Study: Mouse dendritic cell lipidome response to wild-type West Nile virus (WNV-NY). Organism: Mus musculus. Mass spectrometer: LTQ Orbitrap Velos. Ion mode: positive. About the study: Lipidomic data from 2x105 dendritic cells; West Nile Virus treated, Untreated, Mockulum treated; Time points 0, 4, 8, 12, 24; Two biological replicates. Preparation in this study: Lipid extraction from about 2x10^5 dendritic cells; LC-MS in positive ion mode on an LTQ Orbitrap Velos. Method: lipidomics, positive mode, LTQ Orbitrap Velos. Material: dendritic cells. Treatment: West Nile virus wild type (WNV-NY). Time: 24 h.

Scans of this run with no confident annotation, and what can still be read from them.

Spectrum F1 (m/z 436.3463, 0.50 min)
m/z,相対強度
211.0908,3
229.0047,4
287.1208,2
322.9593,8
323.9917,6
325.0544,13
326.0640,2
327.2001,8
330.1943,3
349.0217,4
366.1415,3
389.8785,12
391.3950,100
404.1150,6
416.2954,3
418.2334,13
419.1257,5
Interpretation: Tentative composition C26H46NO4+. Much of the strong signal is not assigned to this ion.

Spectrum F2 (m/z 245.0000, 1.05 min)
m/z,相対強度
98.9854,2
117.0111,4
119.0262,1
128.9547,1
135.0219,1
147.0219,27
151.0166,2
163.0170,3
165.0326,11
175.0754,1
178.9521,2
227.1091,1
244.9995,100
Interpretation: Probably not a sample metabolite as such: calcium adduct ion, CaC4H12NO6Cl+. (p = 0.56)

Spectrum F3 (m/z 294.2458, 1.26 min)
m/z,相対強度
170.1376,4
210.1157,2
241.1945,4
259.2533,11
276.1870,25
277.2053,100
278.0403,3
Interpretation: Tentative composition C18H32NO2+.

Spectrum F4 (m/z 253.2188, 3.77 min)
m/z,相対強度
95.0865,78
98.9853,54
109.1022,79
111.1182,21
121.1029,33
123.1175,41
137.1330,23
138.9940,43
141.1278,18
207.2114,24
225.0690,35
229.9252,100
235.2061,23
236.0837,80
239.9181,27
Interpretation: Tentative composition C16H29O2+.

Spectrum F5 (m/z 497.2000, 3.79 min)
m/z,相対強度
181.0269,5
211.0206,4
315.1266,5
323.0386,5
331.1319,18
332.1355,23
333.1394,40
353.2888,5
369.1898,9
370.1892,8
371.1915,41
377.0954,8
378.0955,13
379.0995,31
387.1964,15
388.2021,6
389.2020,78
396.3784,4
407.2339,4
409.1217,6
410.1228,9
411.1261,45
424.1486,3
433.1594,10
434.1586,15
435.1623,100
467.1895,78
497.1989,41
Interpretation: Neutral losses: CH2O to 467.1895. Ranked ion formulas (unconfirmed): C23H33N2O8S+, score 0.17.

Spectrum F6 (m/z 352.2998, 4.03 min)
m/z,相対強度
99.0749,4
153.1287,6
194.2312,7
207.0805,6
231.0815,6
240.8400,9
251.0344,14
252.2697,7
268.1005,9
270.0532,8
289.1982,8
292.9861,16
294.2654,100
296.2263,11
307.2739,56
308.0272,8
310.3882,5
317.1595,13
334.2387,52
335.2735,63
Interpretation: Neutral losses: NH3 to 335.2735.

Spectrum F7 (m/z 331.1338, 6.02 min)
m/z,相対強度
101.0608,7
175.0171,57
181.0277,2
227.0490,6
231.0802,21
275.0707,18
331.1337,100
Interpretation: Tentative composition C15H24O6P+. (p = 0.50).
Peaks: 101.0608 = C5H9O2+ | 175.0171 = C6H8O4P+ | 227.0490 = C10H12O4P+ | 231.0802 = C10H16O4P+ | 275.0707 = C11H16O6P+ (C4H8 lost) | 331.1337 = C15H24O6P+ precursor
Candidates for C15H23O6P [M+H]+, with the chance of each: 0.15 CCCCOP(=O)(OCC1(CO)COC1)Oc1ccccc1 (in silico) | 0.85 not listed

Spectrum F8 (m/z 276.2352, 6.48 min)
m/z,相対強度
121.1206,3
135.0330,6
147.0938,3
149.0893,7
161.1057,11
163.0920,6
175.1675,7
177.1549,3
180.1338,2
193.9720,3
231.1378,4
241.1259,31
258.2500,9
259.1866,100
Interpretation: Ion formula C18H30NO+; adduct and structure open. This scan alone may not settle the call. Much of the strong signal is not assigned to this ion.

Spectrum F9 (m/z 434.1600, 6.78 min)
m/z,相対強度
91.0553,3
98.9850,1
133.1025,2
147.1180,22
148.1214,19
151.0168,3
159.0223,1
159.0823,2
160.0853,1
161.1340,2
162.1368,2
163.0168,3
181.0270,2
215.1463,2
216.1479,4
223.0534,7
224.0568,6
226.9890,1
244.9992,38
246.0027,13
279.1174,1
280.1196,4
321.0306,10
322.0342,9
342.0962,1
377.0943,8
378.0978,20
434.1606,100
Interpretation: Neutral losses: C4H8 to 378.0978. Low-mass fragments fit 161.1340 C12H17+, 147.1180 C11H15+, 91.0553 C7H7+.

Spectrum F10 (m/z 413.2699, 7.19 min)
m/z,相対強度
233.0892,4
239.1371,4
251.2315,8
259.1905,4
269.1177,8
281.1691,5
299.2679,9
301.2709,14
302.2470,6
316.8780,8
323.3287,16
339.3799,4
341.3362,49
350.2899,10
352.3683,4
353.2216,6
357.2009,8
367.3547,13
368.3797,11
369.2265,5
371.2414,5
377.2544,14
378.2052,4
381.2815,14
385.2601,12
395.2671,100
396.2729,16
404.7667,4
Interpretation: Ion formula C24H38NaO4+; adduct and structure open. This scan alone may not settle the call. Much of the strong signal is not assigned to this ion.

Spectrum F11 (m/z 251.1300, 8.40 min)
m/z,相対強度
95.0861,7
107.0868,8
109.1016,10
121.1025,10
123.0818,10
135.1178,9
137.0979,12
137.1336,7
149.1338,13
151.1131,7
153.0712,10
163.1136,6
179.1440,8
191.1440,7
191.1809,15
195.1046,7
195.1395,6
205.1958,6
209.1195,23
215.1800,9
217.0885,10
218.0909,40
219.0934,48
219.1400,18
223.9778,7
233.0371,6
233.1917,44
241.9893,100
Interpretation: Neutral losses: C2H2O to 209.1195. Low-mass fragments fit 163.1136 C11H15O+, 151.1131 C10H15O+, 149.1338 C11H17+, 137.1336 C10H17+, 135.1178 C10H15+, 123.0818 C8H11O+, 121.1025 C9H13+, 109.1016 C8H13+, 107.0868 C8H11+, 95.0861 C7H11+.

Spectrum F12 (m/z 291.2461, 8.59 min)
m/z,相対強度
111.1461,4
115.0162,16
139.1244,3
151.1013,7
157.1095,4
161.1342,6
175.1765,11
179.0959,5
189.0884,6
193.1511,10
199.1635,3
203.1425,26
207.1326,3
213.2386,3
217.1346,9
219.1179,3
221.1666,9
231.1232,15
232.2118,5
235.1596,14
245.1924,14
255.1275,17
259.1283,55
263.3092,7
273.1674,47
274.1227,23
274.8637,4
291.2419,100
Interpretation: Low-mass fragments fit 161.1342 C12H17+, 139.1244 C8H15N2+.

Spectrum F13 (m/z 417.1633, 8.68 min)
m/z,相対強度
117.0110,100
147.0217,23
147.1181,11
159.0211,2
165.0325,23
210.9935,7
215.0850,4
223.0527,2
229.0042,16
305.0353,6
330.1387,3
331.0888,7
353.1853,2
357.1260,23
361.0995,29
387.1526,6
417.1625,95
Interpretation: Tentatively CC(C)(C)c1ccc(OP2OCC3(COP(O)OC3)CO2)c(C(C)(C)C)c1 or a related isomer (C19H30O6P2, [M+H]+). (p = 0.52).
Peaks: 147.0217 = C5H8O3P+ | 147.1181 = C11H15+ | 210.9935 = C5H9O5P2+ | 229.0042 = C5H11O6P2+ | 305.0353 = C11H15O6P2+ | 331.0888 = C14H21O5P2+ (C5H10O lost) | 361.0995 = C15H23O6P2+ (C4H8 lost) | 387.1526 = C18H29O5P2+ (CH2O lost) | 417.1625 = C19H31O6P2+ precursor
Candidates for C19H30O6P2 [M+H]+, with the chance of each: 0.34 CC(C)(C)c1ccc(OP2OCC3(COP(O)OC3)CO2)c(C(C)(C)C)c1 | 0.03 CC(C)(C)c1cccc(C(C)(C)C)c1OP1OCC2(COP(O)OC2)CO1 (in silico) | 0.63 not listed

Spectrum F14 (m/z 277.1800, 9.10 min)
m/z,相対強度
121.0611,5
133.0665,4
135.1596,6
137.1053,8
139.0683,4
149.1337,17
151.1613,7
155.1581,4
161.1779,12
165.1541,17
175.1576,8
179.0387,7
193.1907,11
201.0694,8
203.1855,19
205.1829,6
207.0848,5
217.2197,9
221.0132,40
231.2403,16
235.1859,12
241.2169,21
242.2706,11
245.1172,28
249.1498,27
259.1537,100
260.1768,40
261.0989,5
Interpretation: Low-mass fragments fit 161.1779 C7H21N4+, 149.1337 C11H17+.

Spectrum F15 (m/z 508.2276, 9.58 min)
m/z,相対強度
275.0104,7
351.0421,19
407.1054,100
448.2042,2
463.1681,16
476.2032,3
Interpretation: Neutral losses: C2H7N to 463.1681. Ranked ion formulas (unconfirmed): C31H30N3O4+, score 0.39.

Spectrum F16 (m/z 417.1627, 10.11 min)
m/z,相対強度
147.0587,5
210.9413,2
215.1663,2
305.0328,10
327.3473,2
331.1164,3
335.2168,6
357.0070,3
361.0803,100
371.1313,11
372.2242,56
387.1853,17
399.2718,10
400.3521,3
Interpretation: Ion formula C19H31O6P2+; adduct and structure open. This scan alone may not settle the call. Much of the strong signal is not assigned to this ion.

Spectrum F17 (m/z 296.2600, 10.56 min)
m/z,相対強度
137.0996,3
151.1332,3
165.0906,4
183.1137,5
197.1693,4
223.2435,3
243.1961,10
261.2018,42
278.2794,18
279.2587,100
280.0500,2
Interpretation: Tentative composition C18H34NO2+. This scan alone may not settle the call. (p = 0.72)

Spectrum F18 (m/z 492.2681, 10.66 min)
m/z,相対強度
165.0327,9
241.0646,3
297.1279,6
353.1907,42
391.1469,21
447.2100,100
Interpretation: Neutral losses: C2H7N to 447.2100. Ranked ion formulas (unconfirmed): C23H44NO6P2+, score 0.57. Top candidate: [M+H]+ of C23H43NO6P2. Under C23H44NO6P2+: assigned ions: 447.2100 C21H37O6P2+, 391.1469 C17H29O6P2+.

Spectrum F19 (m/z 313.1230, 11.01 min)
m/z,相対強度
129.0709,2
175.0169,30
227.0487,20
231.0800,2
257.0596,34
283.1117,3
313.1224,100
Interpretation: Neutral losses: CH2O to 283.1117, C4H8 to 257.0596. Ranked ion formulas (unconfirmed): C15H22O5P+, score 0.77; C20H18NaO2+, score 0.10. Top candidate: [M+H]+ of C15H21O5P. Under C15H22O5P+: assigned ions: 283.1117 C14H20O4P+, 257.0596 C11H14O5P+, 231.0800 C10H16O4P+, 227.0487 C10H12O4P+, 175.0169 C6H8O4P+, 129.0709 C10H9+.
